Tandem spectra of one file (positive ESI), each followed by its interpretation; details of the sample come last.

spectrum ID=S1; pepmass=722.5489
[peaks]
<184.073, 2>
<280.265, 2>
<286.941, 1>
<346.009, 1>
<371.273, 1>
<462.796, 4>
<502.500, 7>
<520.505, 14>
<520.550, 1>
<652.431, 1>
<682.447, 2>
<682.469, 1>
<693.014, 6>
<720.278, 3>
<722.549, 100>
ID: Tentative composition C42H77NO6P+. This scan alone may not settle the call. Retention time: 350 s.

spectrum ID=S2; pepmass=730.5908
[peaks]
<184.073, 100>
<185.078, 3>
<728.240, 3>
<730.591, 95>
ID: Tentatively the lipid SM 36:2;O2 (C41H81N2O6P, [M+H]+). The selected precursor is its M+1 isotope peak. Retention time: 350 s.

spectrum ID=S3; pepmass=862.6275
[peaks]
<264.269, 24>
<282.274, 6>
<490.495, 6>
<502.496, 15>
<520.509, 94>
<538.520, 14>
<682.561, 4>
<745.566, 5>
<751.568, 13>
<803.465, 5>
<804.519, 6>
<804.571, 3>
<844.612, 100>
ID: Tentatively the lipid Hex2Cer 34:1;O2 (C46H87NO13, [M+H]+). Retention time: 356 s.
Peaks:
  264.269 C18H34N+
  520.509 C34H66NO2+
  538.520 C34H68NO3+
  682.561 C40H76NO7+
  745.566 C45H77O8+
  844.612 C46H86NO12+

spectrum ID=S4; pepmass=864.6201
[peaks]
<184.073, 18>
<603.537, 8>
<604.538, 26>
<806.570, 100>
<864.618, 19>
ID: Tentative composition C46H88NO13+. The selected precursor is its M+2 isotope peak. Retention time: 356 s.

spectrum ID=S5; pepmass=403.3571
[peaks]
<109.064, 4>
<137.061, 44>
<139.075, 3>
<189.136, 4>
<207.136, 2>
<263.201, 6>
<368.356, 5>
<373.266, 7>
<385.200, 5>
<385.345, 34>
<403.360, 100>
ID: [M+H]+ of C27H46O2; a weak lead is delta-Tocopherol, Cc1cc(O)cc2c1OC(C)(CCCC(C)CCCC(C)CCCC(C)C)CC2 or something close to it. This scan alone may not settle the call. Retention time: 344 s.
Peaks:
  109.064 C7H9O+
  137.061 C8H9O2+
  139.075 C8H11O2+
  263.201 C17H27O2+
  385.345 C27H45O+
  403.360 C27H47O2+ precursor
Candidates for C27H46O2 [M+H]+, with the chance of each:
  delta-Tocopherol, Cc1cc(O)cc2c1OC(C)(CCCC(C)CCCC(C)CCCC(C)C)CC2: 0.38
  CC1=CC(=O)C=C(CCC(C)CCCC(C)CCCC(C)CCCC(C)C)C1=O (in silico): 0.05
  CC(=CCc1cc(O)c(C)cc1O)CCCC(C)CCCC(C)CCCC(C)C: 0.03
  Cc1c(O)ccc2c1CCC(C)(CCCC(C)CCCC(C)CCCC(C)C)O2: 0.03
  Cc1cc(O)cc2c1OC(C)C(CCCC(C)CCCC(C)CCCC(C)C)C2: 0.03
  none of these: 0.48

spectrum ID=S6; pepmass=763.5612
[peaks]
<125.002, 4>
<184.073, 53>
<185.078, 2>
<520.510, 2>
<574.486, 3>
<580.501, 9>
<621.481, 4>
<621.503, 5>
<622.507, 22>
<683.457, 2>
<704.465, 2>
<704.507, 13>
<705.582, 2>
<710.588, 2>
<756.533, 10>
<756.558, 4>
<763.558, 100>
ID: Probably PC 32:2;O, C40H76NO9P, as [M+NH4]+. Retention time: 355 s.
Peaks:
  184.073 C5H15NO4P+
  520.510 C34H66NO2+
  622.507 C37H68NO6+
  763.558 C40H80N2O9P+ precursor

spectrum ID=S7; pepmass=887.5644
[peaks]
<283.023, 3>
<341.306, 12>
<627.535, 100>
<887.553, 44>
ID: Tentatively the lipid PI 38:4 (C47H83O13P, [M+H]+). Retention time: 358 s.
Peaks:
  341.306 C21H41O3+
  627.535 C41H71O4+

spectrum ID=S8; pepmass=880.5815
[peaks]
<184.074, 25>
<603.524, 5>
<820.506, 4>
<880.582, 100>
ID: Tentatively the lipid PC 44:11 (C52H82NO8P, [M+H]+). Retention time: 346 s.
Peaks:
  184.074 C5H15NO4P+
  820.506 C49H73O8P+•
  880.582 C52H83NO8P+ precursor

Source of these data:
Species named by the depositors: Homo sapiens/Rattus norvegicus
Study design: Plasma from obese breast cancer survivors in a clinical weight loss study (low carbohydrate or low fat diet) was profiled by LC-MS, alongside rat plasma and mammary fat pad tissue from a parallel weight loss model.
Method: QTOF positive mode
Study: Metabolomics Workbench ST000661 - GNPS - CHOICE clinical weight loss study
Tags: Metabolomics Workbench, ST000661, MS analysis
